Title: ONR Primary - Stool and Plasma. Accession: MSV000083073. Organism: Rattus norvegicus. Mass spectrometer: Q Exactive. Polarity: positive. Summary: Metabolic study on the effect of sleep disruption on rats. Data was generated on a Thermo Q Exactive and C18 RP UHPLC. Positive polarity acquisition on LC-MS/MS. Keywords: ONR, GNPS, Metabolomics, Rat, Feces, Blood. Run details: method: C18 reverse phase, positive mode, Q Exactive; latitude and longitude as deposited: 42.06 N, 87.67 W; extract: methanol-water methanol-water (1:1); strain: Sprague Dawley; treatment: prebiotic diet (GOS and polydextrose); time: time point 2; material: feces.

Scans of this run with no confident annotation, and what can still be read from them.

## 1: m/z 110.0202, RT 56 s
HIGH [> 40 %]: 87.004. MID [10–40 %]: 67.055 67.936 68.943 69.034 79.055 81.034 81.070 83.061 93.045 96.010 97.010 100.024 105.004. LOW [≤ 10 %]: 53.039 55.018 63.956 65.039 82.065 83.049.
Reads as magnesium adduct ion (MgC2H4N3O+). A better scan would help confirm this.

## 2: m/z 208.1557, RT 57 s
HIGH [> 40 %]: 149.107 [C9H13N2+] 208.155 [C10H18N5+ (precursor)]. MID [10–40 %]: 191.130 [C10H15N4+] 203.938. LOW [≤ 10 %]: 51.025 84.081 [C5H10N+] 128.839 147.965 148.066 149.059 180.055.
C10H18N5+; most likely C10H17N5 as [M+H]+. No structure assigned.
Possible structures for C10H17N5 [M+H]+ (probability): 2-[4-(pyridin-2-ylamino)butyl]guanidine, NC(N)=NCCCCNc1ccccn1, p=0.16 | Cc1cc(N)nc(CCCN=C(N)N)c1 (in silico), p=0.03 | other, p=0.81

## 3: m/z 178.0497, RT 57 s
HIGH [> 40 %]: 119.049 [C8H7O+] 178.049 [C9H8NO3+ (precursor)]. MID [10–40 %]: 58.066 91.055 [C7H7+] 99.904 120.081 149.936 172.952.
Ion formula probably C9H8NO3+.

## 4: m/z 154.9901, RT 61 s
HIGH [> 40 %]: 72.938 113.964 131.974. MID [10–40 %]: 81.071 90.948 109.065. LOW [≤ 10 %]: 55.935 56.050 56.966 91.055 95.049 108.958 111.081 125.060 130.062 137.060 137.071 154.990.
Likely inorganic or metal-containing ion.

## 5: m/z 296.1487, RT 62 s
HIGH [> 40 %]: 86.097 [C5H12N+] 296.148 [C15H22NO5+ (precursor)]. MID [10–40 %]: 55.055 [C4H7+] 84.081 [C5H10N+] 101.060 [C5H9O2+] 120.081 [C8H10N+] 178.086 [C10H12NO2+] 196.096 [C10H14NO3+]. LOW [≤ 10 %]: 69.071 [C5H9+] 72.081 [C4H10N+] 83.925 87.921 122.071 130.086 [C6H12NO2+] 164.174 166.086 [C9H12NO2+].
Ion formula probably C15H22NO5+. A better scan would help confirm this.

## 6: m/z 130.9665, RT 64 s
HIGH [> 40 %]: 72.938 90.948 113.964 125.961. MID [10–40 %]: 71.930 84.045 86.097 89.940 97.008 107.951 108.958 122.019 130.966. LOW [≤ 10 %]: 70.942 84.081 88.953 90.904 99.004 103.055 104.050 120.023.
Likely inorganic or metal-containing ion.

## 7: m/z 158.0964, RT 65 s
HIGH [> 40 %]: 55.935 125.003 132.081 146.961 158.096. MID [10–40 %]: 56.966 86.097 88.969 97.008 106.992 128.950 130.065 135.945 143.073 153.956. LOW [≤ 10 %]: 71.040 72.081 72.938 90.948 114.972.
Ion formula probably C11H12N+. This ion alone may not settle the call. Some main peaks are unassigned, so the spectrum may be mixed.

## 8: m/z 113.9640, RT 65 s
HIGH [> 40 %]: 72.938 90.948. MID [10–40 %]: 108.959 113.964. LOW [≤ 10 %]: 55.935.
Reads as iron adduct ion (FeC2H4NO+).

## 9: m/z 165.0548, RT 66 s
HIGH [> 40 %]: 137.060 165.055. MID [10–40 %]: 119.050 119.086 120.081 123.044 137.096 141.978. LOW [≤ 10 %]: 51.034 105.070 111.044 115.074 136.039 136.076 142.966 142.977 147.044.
Losses from the precursor: CO to 137.060, C2H2O to 123.044, CH2O2 to 119.050. Tentative formulas, best first: C9H9O3+ (score 0.94, explains 46%). If C9H9O3+: fragment formulas: 147.044 C9H7O2+, 137.060 C8H9O2+, 123.044 C7H7O2+, 119.050 C8H7O+, 111.044 C6H7O2+. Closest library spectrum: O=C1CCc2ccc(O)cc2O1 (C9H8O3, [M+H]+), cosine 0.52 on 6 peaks; too weak to name it.

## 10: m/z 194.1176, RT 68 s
HIGH [> 40 %]: 135.044 [C8H7O2+] 194.117 [C11H16NO2+ (precursor)]. MID [10–40 %]: 58.066 [C3H8N+]. LOW [≤ 10 %]: 107.049 [C7H7O+] 112.963 121.065 [C8H9O+] 188.924.
[M]+ of C11H16NO2; best candidate, uncertain: (4-carboxyphenyl)methyl-trimethylazanium, C[N+](C)(C)Cc1ccc(C(=O)O)cc1.
Possible structures for C11H16NO2 [M]+ (probability): (4-carboxyphenyl)methyl-trimethylazanium, C[N+](C)(C)Cc1ccc(C(=O)O)cc1, p=0.58 | (3-carboxyphenyl)methyl-trimethylazanium, C[N+](C)(C)Cc1cccc(C(=O)O)c1, p=0.06 | other, p=0.36

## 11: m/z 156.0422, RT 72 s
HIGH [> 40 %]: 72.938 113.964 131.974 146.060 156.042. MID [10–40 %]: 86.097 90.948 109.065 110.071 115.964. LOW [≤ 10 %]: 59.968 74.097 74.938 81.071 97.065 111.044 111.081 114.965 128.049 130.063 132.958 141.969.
Fragments with one fitting formula: 128.049 C9H6N+, 111.044 C6H7O2+.

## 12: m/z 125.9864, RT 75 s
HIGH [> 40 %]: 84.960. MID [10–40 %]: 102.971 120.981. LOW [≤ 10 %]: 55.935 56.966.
Reads as calcium adduct ion (CaC3H4NO2+).

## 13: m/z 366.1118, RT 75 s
HIGH [> 40 %]: 130.050 [C5H8NO3+] 157.076 [C10H9N2+] 203.082 [C11H11N2O2+]. MID [10–40 %]: 84.045 [C4H6NO+] 88.040 [C3H6NO2+] 174.037 [C10H8NS+] 202.033 [C11H8NOS+] 204.085 220.042 [C11H10NO2S+]. LOW [≤ 10 %]: 86.097 [C5H12N+] 120.081 [C8H10N+] 130.065 [C9H8N+] 136.062 [C4H10NO4+] 237.069 [C11H13N2O2S+] 271.712.
Ion formula probably C16H20N3O5S+.
Possible structures for C16H19N3O5S [M+H]+ (probability): CC(=O)NC(CSC(c1c[nH]c2ccccc12)C(N)C(=O)O)C(=O)O (in silico), p=0.17 | other, p=0.83

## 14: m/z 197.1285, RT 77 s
HIGH [> 40 %]: 134.096 [C9H12N+]. MID [10–40 %]: 84.081 [C5H10N+] 130.086 [C6H12NO2+ (piece *CCCCC(N)C(=O)O)] 197.128 [C10H17N2O2+ (precursor)]. LOW [≤ 10 %]: 56.965 83.061 [C4H7N2+] 107.086 [C8H11+] 119.845 174.972 174.986 189.044.
[M+H]+ of C10H16N2O2, probably alpha-Amino-1H-pyrrole-1-hexanoic acid, NC(CCCCn1cccc1)C(=O)O. Class: Carboxylic acids and derivatives.
Possible structures for C10H16N2O2 [M+H]+ (probability): alpha-Amino-1H-pyrrole-1-hexanoic acid, NC(CCCCn1cccc1)C(=O)O, p=0.71 | other, p=0.29

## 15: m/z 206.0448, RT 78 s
HIGH [> 40 %]: 178.050 [C9H8NO3+] 206.045 [C10H8NO4+ (precursor)]. MID [10–40 %]: 146.060 188.071. LOW [≤ 10 %]: 121.144 144.081 157.025 179.053 203.831.
[M+H]+ of C10H7NO4, probably xanthurenic acid, O=C(O)c1cc(O)c2cccc(O)c2n1. Class: Quinolines and derivatives.
Possible structures for C10H7NO4 [M+H]+ (probability): xanthurenic acid, O=C(O)c1cc(O)c2cccc(O)c2n1, p=0.74 | other, p=0.26

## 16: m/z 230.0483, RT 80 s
HIGH [> 40 %]: 184.042 [C8H10NO2S+] 230.048 [C9H12NO4S+ (precursor)]. MID [10–40 %]: 86.097 158.027 [C6H8NO2S+] 166.123 184.133. LOW [≤ 10 %]: 54.905 70.066 [C4H8N+] 72.081 78.940 84.081 [C5H10N+] 112.022 [C5H6NS+] 138.037 [C7H8NS+] 139.087 222.252.
Ion formula probably C9H12NO4S+. This spectrum alone may not be enough to confirm it.

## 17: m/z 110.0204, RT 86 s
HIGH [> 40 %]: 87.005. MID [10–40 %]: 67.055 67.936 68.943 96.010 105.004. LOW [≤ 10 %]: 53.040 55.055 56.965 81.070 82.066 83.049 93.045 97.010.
Reads as magnesium adduct ion (MgC2H4N3O+). A better scan would help confirm this.

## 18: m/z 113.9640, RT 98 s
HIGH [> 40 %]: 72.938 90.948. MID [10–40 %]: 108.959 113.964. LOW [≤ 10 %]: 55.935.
Reads as iron adduct ion (FeC2H4NO+).

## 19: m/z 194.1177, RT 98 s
HIGH [> 40 %]: 135.044 [C8H7O2+] 194.117 [C11H16NO2+ (precursor)]. MID [10–40 %]: 58.066 [C3H8N+]. LOW [≤ 10 %]: 72.081 107.049 [C7H7O+] 136.077 [C8H10NO+] 148.075 [C9H10NO+] 191.783.
[M]+ of C11H16NO2; best candidate, uncertain: (4-carboxyphenyl)methyl-trimethylazanium, C[N+](C)(C)Cc1ccc(C(=O)O)cc1.
Possible structures for C11H16NO2 [M]+ (probability): (4-carboxyphenyl)methyl-trimethylazanium, C[N+](C)(C)Cc1ccc(C(=O)O)cc1, p=0.57 | (3-carboxyphenyl)methyl-trimethylazanium, C[N+](C)(C)Cc1cccc(C(=O)O)c1, p=0.06 | other, p=0.37

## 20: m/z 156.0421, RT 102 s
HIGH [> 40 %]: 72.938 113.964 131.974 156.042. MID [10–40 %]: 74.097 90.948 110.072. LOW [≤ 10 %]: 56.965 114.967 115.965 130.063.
Not annotated.

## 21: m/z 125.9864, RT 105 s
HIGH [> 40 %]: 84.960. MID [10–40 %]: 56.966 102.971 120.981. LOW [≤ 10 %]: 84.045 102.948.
Reads as calcium adduct ion (CaC3H4NO2+).

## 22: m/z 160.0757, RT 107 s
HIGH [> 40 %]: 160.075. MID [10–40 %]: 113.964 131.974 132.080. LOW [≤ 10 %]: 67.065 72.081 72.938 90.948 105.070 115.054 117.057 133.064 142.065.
The ion is C10H10NO+.
